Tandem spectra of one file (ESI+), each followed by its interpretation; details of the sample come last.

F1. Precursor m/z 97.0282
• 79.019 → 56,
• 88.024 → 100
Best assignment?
Ion C5H5O2+, likely [M+H]+ of C5H4O2; structure open. Retention time: 264 s.

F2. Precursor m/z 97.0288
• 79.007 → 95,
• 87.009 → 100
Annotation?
Ion formula probably C5H5O2+. This scan alone may not settle the call. Retention time: 265 s.

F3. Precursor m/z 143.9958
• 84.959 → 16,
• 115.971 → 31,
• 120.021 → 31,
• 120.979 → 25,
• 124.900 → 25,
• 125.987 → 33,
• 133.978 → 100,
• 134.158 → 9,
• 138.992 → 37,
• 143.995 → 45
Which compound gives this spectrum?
Likely inorganic or metal-containing ion. This scan alone may not settle the call. Retention time: 267 s.

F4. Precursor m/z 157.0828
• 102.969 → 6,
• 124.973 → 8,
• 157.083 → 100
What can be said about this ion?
Likely inorganic or metal-containing ion. This scan alone may not settle the call. Retention time: 268 s.

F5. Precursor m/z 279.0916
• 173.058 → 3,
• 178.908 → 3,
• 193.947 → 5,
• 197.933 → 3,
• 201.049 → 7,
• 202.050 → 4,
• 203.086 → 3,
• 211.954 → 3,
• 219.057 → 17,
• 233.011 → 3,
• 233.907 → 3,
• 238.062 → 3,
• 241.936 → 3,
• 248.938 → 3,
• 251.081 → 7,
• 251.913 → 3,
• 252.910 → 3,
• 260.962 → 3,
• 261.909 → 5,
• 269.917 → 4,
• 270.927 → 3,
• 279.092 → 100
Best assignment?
Ion formula probably C18H16OP+. This scan alone may not settle the call. Retention time: 270 s.

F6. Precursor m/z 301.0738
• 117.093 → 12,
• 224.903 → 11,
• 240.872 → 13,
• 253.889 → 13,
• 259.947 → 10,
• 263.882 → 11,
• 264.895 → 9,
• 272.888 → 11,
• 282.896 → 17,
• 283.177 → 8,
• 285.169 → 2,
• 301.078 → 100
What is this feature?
Ion formula probably C18H15NaOP+. Another ion of the same compound would help confirm this. Retention time: 271 s.

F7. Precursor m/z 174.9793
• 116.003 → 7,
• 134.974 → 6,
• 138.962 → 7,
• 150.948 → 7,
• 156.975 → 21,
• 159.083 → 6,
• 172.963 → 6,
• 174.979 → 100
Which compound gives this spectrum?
Likely inorganic or metal-containing ion. This scan alone may not settle the call. Retention time: 271 s.

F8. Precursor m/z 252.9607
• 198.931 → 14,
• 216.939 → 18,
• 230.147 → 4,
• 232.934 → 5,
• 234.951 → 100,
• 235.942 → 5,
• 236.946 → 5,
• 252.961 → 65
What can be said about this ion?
Likely inorganic or metal-containing ion. Retention time: 272 s.

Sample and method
Sample origin: Homo sapiens
Acquired on: maXis
Preparation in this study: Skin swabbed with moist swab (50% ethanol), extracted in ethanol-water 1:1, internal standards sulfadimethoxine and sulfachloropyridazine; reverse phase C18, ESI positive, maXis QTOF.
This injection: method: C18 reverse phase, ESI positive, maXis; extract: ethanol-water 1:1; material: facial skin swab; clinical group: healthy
Study: Shiseido skin samples
